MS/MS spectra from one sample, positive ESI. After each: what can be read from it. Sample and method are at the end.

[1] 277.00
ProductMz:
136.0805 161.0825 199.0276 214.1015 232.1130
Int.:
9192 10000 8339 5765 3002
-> Reads as inorganic or metal-containing ion. This scan alone may not settle the call. RT = 193 s

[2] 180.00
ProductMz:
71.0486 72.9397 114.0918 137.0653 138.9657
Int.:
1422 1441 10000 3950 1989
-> Reads as inorganic or metal-containing ion. This scan alone may not settle the call. RT = 194 s

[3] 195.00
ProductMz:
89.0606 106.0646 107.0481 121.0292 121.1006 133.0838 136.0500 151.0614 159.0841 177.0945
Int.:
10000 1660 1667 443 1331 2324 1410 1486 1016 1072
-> Reads as inorganic or metal-containing ion. This scan alone may not settle the call. RT = 194 s

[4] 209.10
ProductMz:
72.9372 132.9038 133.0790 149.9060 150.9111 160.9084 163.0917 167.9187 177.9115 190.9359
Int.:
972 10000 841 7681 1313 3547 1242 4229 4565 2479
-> Reads as inorganic or metal-containing ion. RT = 194 s

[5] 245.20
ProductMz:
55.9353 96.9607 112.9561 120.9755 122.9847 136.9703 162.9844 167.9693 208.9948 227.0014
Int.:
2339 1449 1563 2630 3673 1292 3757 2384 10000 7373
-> Reads as inorganic or metal-containing ion. This scan alone may not settle the call. RT = 194 s

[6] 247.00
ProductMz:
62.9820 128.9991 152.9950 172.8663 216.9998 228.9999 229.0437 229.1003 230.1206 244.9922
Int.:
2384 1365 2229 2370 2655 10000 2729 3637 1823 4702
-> Reads as inorganic or metal-containing ion. This scan alone may not settle the call. RT = 194 s

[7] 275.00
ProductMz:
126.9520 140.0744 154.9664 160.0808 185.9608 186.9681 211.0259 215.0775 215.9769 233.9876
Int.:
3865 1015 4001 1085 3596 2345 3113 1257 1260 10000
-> Reads as inorganic or metal-containing ion. This scan alone may not settle the call. RT = 194 s

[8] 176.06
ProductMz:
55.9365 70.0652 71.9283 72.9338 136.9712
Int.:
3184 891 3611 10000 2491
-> Reads as inorganic or metal-containing ion. This scan alone may not settle the call. RT = 195 s

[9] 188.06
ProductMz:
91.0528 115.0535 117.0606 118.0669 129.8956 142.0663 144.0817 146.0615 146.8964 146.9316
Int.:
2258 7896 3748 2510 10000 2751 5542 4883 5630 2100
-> Reads as inorganic or metal-containing ion. This scan alone may not settle the call. RT = 195 s

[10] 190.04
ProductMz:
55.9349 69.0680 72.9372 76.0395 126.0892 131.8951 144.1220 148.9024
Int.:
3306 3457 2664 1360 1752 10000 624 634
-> Reads as inorganic or metal-containing ion. This scan alone may not settle the call. RT = 195 s

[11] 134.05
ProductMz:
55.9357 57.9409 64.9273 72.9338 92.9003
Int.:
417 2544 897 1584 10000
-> Reads as inorganic or metal-containing ion. This scan alone may not settle the call. RT = 195 s

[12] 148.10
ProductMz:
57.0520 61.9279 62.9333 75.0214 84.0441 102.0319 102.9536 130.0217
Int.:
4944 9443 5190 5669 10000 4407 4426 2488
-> Reads as inorganic or metal-containing ion. This scan alone may not settle the call. RT = 195 s

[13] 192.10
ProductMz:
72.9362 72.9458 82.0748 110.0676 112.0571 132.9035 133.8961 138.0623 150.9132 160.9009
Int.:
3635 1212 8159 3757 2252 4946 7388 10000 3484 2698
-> Reads as inorganic or metal-containing ion. This scan alone may not settle the call. The spectrum may be mixed. RT = 195 s

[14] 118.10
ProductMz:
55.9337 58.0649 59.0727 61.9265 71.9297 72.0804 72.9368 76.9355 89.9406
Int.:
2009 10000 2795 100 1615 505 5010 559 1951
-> Unknown. RT = 195 s

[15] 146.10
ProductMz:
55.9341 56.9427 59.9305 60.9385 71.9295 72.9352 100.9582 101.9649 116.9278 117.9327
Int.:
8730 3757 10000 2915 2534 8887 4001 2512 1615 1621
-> Reads as inorganic or metal-containing ion. RT = 195 s

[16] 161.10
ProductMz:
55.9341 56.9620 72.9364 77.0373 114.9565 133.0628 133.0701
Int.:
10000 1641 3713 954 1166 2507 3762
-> Reads as inorganic or metal-containing ion. This scan alone may not settle the call. RT = 196 s

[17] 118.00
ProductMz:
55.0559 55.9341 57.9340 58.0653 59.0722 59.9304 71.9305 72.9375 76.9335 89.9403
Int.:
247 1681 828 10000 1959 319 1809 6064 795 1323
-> Reads as inorganic or metal-containing ion. RT = 196 s

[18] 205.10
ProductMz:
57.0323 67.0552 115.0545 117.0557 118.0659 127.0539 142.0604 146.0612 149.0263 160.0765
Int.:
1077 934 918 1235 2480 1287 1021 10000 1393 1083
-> Reads as inorganic or metal-containing ion. This scan alone may not settle the call. RT = 196 s

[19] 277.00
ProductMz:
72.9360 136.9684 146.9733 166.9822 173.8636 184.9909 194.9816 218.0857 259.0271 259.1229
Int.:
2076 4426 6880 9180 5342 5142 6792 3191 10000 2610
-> Reads as inorganic or metal-containing ion. RT = 196 s

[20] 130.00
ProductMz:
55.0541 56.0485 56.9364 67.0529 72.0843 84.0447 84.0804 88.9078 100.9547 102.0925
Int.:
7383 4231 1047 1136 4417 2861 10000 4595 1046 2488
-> Reads as inorganic or metal-containing ion. This scan alone may not settle the call. RT = 196 s

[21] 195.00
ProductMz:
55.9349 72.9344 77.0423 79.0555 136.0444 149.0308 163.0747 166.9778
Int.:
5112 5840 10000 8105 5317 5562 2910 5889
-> Reads as inorganic or metal-containing ion. This scan alone may not settle the call. The spectrum may be mixed. RT = 196 s

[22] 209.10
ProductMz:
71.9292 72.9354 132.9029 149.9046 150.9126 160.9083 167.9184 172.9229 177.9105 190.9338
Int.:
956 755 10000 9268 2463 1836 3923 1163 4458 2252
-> Reads as inorganic or metal-containing ion. The spectrum may be mixed. RT = 196 s

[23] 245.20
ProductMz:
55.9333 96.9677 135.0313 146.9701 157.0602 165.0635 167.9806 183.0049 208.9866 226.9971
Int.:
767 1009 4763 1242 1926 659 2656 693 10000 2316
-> Reads as inorganic or metal-containing ion. This scan alone may not settle the call. RT = 197 s

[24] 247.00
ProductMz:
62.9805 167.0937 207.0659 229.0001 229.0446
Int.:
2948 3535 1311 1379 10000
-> Reads as inorganic or metal-containing ion. This scan alone may not settle the call. RT = 197 s

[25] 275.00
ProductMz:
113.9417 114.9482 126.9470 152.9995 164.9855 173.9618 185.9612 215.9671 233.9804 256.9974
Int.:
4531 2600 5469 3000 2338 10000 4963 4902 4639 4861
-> Reads as inorganic or metal-containing ion. RT = 197 s

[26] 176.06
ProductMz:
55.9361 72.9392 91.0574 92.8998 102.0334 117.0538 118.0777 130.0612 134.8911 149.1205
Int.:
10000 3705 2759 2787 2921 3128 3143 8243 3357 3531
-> Reads as inorganic or metal-containing ion. This scan alone may not settle the call. RT = 197 s

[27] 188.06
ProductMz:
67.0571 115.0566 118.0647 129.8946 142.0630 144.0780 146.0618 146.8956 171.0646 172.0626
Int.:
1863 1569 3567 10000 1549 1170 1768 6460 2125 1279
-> Reads as inorganic or metal-containing ion. This scan alone may not settle the call. RT = 197 s

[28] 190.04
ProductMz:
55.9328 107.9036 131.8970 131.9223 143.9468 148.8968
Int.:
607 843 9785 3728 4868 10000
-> Reads as inorganic or metal-containing ion. RT = 197 s

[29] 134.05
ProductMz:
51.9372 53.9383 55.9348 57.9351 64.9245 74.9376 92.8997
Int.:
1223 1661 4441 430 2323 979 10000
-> Reads as inorganic or metal-containing ion. RT = 198 s

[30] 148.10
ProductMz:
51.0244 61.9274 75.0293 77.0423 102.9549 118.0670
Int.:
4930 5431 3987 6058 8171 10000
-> Reads as inorganic or metal-containing ion. This scan alone may not settle the call. RT = 198 s

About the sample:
Organism or sample type: Mus musculus
Acquired on: ABI Sciex 5600 TripleTOF
Study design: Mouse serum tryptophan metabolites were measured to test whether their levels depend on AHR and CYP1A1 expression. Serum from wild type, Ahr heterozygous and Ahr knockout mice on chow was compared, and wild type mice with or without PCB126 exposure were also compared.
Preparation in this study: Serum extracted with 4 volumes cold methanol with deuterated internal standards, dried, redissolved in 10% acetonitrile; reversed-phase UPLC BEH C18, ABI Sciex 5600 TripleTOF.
Material: serum
Treatment: none (chow diet)
Genotype: wild type
Sample: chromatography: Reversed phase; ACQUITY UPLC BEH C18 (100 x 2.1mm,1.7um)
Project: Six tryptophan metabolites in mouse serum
